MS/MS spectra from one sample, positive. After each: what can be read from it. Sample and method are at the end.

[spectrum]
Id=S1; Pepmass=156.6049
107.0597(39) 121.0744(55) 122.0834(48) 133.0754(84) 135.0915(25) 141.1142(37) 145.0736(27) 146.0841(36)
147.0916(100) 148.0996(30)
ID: No confident match or formula. RT = 2.3 min

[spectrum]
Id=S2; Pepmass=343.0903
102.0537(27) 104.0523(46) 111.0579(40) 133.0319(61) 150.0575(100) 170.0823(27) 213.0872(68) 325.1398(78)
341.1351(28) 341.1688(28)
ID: Tentative composition C12H20KN2O7+. Another ion of the same compound would help confirm this. Much of the strong signal is not assigned to this ion. RT = 0.4 min

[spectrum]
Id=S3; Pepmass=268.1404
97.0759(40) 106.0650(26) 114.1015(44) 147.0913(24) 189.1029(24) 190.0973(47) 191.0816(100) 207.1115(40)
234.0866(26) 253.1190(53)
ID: Small ions: 114.1015 C5H12N3+, 106.0650 C7H8N+, 97.0759 C5H9N2+. RT = 0.5 min

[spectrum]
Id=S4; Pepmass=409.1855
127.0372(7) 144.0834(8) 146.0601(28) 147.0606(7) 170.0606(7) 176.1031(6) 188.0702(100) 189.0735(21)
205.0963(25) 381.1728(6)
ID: Likely formula C22H24N4O4 ([M+H]+, ion C22H25N4O4+). Confidence 0.81. RT = 1.9 min.
Annotated peaks: m/z 146.0601 C9H8NO+ | m/z 170.0606 C11H8NO+ | m/z 176.1031 C6H14N3O3+ | m/z 188.0702 C11H10NO2+ | m/z 205.0963 C11H13N2O2+

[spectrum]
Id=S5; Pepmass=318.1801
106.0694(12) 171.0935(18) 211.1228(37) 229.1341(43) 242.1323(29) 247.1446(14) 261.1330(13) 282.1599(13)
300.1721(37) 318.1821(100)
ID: Tentative composition C17H24N3O3+. Another ion of the same compound would help confirm this. Confidence 0.70. RT = 3.0 min.
Annotated peaks: m/z 211.1228 C14H15N2+ | m/z 229.1341 C14H17N2O+ (C3H7NO2 lost) | m/z 247.1446 C14H19N2O2+ (C3H5NO lost) | m/z 282.1599 C17H20N3O+ (2 H2O lost) | m/z 300.1721 C17H22N3O2+ (H2O lost) | m/z 318.1821 C17H24N3O3+ precursor

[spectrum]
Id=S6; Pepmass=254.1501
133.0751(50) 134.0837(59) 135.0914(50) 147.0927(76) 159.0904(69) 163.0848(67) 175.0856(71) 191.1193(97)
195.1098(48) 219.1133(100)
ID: Likely formula C12H19N3O3 ([M+H]+, ion C12H20N3O3+). Confidence 0.83. RT = 2.3 min.
Annotated peaks: m/z 133.0751 C8H9N2+ | m/z 134.0837 C8H10N2+• | m/z 135.0914 C8H11N2+ | m/z 159.0904 C10H11N2+ (C2H9NO3 lost) | m/z 175.0856 C10H11N2O+ (C2H9NO2 lost) | m/z 219.1133 C12H15N2O2+ (H2O + NH3 lost)

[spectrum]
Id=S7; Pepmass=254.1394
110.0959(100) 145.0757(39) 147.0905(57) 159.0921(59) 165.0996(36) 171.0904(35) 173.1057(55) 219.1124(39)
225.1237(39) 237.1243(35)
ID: Small ions: 145.0757 C9H9N2+, 110.0959 C7H12N+. Ranked ion formulas (unconfirmed): C14H16N5+ (57% of fragment height). RT = 1.4 min

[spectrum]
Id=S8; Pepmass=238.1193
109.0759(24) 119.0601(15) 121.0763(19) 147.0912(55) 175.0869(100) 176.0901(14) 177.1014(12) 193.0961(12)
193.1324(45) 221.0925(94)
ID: Neutral losses: NH3 to 221.0925, C5H7NO3 to 109.0759. Ranked ion formulas (unconfirmed): C11H16N3O3+ (74% of fragment height). The first would be C11H15N3O3 as [M+H]+. Assuming C11H16N3O3+: peaks explained: 221.0925 C11H13N2O3+, 193.0961 C10H13N2O2+, 177.1014 C10H13N2O+, 175.0869 C10H11N2O+, 121.0763 C7H9N2+, 119.0601 C7H7N2+, 109.0759 C6H9N2+. RT = 0.5 min

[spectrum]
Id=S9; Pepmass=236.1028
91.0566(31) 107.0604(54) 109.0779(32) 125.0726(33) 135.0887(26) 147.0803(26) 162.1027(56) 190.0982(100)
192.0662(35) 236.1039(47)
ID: Likely formula C11H13N3O3 ([M+H]+, ion C11H14N3O3+). Confidence 0.83. RT = 2.4 min.
Annotated peaks: m/z 107.0604 C6H7N2+ | m/z 162.1027 C9H12N3+ (C2H2O3 lost) | m/z 190.0982 C10H12N3O+ (CH2O2 lost) | m/z 192.0662 C10H10NO3+ (CH4N2 lost) | m/z 236.1039 C11H14N3O3+ precursor

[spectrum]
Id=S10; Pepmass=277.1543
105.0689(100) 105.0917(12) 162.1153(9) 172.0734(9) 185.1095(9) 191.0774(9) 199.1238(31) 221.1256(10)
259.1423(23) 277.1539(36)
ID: Likely formula C15H20N2O3 ([M+H]+, ion C15H21N2O3+). Confidence 0.84. RT = 3.0 min.
Annotated peaks: m/z 105.0689 C8H9+ | m/z 105.0917 C5H13O2+ | m/z 199.1238 C13H15N2+ (C2H6O3 lost) | m/z 259.1423 C15H19N2O2+ (H2O lost)

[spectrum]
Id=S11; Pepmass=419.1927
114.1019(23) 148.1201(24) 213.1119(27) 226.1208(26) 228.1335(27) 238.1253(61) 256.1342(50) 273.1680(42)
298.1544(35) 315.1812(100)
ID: Small ions: 114.1019 C5H12N3+. RT = 2.1 min

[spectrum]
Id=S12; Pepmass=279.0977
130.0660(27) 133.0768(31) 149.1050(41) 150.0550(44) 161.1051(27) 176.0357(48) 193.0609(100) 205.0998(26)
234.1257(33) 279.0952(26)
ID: Tentative composition C13H15N2O5+. RT = 1.3 min

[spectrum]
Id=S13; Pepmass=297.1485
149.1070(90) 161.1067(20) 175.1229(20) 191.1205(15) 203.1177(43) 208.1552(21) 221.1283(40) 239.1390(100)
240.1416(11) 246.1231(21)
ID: Small ions: 161.1067 C10H13N2+, 149.1070 C9H13N2+. RT = 1.2 min

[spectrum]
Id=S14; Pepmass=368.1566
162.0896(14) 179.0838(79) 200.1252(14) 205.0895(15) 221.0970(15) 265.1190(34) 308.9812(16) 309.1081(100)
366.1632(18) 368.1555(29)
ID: No annotation. RT = 2.8 min

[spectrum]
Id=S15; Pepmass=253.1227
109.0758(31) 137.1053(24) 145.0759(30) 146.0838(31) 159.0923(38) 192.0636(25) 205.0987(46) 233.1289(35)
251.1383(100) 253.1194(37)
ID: Small ions: 109.0758 C6H9N2+. RT = 0.6 min

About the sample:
Organism or sample type: Solanum tuberosum
Mass spectrometer: maXis Impact
Study design: Metabolites of potato tubers were profiled by C18 LC-MS/MS in positive mode. Six potato types with white, red or purple flesh were compared after six processing methods (raw, baked, fried, chipped, microwaved, steamed), with three replicates each.
Method: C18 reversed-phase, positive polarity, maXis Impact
Strain: Atlantic
Material: potato tuber
Treatment: Chips
Flesh color: White
Data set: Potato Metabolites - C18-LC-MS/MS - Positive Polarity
